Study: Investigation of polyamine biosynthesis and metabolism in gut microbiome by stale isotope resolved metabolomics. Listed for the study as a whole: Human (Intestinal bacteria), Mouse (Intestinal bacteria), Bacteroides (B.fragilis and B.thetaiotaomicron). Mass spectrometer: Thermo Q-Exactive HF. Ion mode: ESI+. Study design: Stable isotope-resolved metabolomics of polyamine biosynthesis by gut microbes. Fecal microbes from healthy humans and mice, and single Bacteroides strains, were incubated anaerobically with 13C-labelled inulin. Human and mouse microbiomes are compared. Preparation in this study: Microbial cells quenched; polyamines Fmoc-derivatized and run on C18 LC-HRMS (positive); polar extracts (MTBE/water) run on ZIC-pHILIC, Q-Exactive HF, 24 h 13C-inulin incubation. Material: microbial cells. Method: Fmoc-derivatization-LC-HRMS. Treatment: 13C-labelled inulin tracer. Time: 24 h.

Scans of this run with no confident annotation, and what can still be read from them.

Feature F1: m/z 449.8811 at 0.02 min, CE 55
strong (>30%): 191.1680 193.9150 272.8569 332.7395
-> Likely inorganic or metal-containing ion.

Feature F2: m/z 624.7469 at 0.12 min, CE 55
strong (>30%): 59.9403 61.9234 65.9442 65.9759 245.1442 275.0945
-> Likely inorganic or metal-containing ion.

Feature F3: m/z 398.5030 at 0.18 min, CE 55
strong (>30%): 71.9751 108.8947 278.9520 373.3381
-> Likely inorganic or metal-containing ion.

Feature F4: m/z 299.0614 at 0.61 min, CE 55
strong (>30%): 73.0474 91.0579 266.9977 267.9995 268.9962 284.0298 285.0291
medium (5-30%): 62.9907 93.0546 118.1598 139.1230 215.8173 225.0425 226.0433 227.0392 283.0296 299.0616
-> Fragments with one fitting formula: 93.0546 C3H9O3+. Formula: undetermined. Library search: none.

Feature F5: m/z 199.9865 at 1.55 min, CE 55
strong (>30%): 74.0243 [C2H4NO2+] 110.9393 [CH3S3+]
medium (5-30%): 74.0971 105.9782 [C2H4NS2+]
weak (<5%): 76.0222 [C2H6NS+]
-> Ion C4H10NO2S3+, likely [M+H]+ of C4H9NO2S3; structure open. Likely class: Carboxylic acids and derivatives.
Candidates for C4H9NO2S3 [M+H]+, with the chance of each: CSSSCC(N)C(=O)O (in silico) 21% | something else 79%

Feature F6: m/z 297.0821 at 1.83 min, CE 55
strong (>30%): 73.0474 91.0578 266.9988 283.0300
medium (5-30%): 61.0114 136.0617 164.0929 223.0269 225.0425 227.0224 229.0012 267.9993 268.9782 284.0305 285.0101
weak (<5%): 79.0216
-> Likely siloxane background ion.

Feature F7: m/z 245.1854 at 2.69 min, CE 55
strong (>30%): 86.0969 [C5H12N+]
medium (5-30%): 69.0706 [C5H9+]
weak (<5%): 87.1001
-> [M+H]+ of C12H24N2O3; a weak lead is H-Leu-Ile-OH, CCC(C)C(NC(=O)C(N)CC(C)C)C(=O)O or something close to it. Likely class: Carboxylic acids and derivatives.
Candidates for C12H24N2O3 [M+H]+, with the chance of each: Leucylleucine, CC(C)CC(N)C(=O)NC(CC(C)C)C(=O)O 27% | H-Leu-Ile-OH, CCC(C)C(NC(=O)C(N)CC(C)C)C(=O)O 6% | H-Ile-Leu-OH, CCC(C)C(N)C(=O)NC(CC(C)C)C(=O)O 3% | something else 64%

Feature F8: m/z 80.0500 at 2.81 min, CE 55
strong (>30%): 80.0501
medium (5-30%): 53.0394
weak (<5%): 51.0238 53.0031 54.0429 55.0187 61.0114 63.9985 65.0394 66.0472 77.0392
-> Neutral losses: HCN to 53.0394. Formula: undetermined. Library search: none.

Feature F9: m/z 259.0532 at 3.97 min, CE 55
strong (>30%): 142.0650 [C10H8N+]
medium (5-30%): 115.0543 [C9H7+] 143.0684
-> Ion formula probably C13H11N2O2S+.
Candidates for C13H10N2O2S [M+H]+, with the chance of each: 4-methyl-2-naphthalen-1-yl-1,2,4-thiadiazolidine-3,5-dione, Cn1c(=O)sn(-c2cccc3ccccc23)c1=O 15% | 1-methyl-3-phenylthieno[3,2-d]pyrazole-5-carboxylic acid, Cn1nc(-c2ccccc2)c2cc(C(=O)O)sc21 3% | something else 82%

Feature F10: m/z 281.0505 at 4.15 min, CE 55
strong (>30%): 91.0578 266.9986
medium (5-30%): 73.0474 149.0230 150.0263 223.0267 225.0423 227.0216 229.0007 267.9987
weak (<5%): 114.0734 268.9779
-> Likely siloxane background ion.

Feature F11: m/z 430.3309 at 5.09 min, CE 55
strong (>30%): 100.0760 [C5H10NO+] 128.0705 [C6H10NO2+] 161.1322 [C12H17+]
medium (5-30%): 55.0550 [C4H7+] 81.0340 [C5H5O+] 81.0706 [C6H9+] 82.0656 [C5H8N+] 83.0497 [C5H7O+] 93.0702 [C7H9+] 95.0859 [C7H11+] 105.0701 [C8H9+] 107.0857 [C8H11+] 110.0601 [C6H8NO+] 119.0857 [C9H11+] 140.1069 [C8H14NO+] 147.1166 [C11H15+] 156.1018 [C8H14NO2+] 255.2101 430.3306 [C27H44NO3+ precursor]
weak (<5%): 80.0501 [C5H6N+] 121.1013 [C9H13+] 133.1010 [C10H13+] 145.1011 [C11H13+] 159.1162 [C12H15+]
-> Ion C27H44NO3+, likely [M+H]+ of C27H43NO3; structure open.

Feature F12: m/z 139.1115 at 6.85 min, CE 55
strong (>30%): 69.0342 [C4H5O+] 83.0496 [C5H7O+] 139.1116 [C9H15O+ precursor]
medium (5-30%): 55.0187 [C3H3O+] 55.0551 [C4H7+] 57.0707 [C4H9+] 59.0499 [C3H7O+] 69.0706 [C5H9+] 79.0549 [C6H7+] 81.0705 [C6H9+] 93.0703 [C7H9+] 95.0859 [C7H11+] 97.0652 [C6H9O+] 121.0283 121.1014 [C9H13+]
weak (<5%): 67.0550 [C5H7+] 91.0543 [C7H7+] 105.0699 [C8H9+]
-> [M+H]+ of C9H14O; probably Isophorone, CC1=CC(=O)CC(C)(C)C1 or a near isomer. Likely class: Organooxygen compounds.
Candidates for C9H14O [M+H]+, with the chance of each: Isophorone, CC1=CC(=O)CC(C)(C)C1 32% | 4-ethyl-3,4-dimethylcyclopent-2-en-1-one, CCC1(C)CC(=O)C=C1C 8% | 2-ethylidene-4,4-dimethylcyclopentan-1-one, CC=C1CC(C)(C)CC1=O 5% | 5-ethyl-3-methylcyclohex-2-en-1-one, CCC1CC(=O)C=C(C)C1 4% | 3,6-dimethylcyclohept-2-en-1-one, CC1=CC(=O)CC(C)CC1 4% | something else 47%

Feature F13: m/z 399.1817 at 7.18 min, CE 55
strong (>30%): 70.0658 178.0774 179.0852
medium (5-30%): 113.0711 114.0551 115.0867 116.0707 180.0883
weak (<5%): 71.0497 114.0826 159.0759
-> Ion C22H25N2O5+, likely [M+H]+ of C22H24N2O5; structure open. What was isolated is the M+2 isotope of that ion.

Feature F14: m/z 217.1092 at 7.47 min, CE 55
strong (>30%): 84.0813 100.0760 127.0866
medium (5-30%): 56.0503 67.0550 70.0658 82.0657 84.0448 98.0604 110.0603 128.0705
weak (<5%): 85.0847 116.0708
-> Fragments with one fitting formula: 127.0866 C6H11N2O+, 110.0603 C6H8NO+, 100.0760 C5H10NO+, 98.0604 C5H8NO+, 84.0813 C5H10N+, 84.0448 C4H6NO+, 82.0657 C5H8N+. Commonly read as 84.0813 (lysine or pipecolate immonium), though other structures fit. Formula: undetermined. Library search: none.

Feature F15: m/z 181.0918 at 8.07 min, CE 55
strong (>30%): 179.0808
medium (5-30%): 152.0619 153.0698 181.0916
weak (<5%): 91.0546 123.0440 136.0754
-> Ion formula probably C14H11+. What was isolated is the M+2 isotope of that ion.
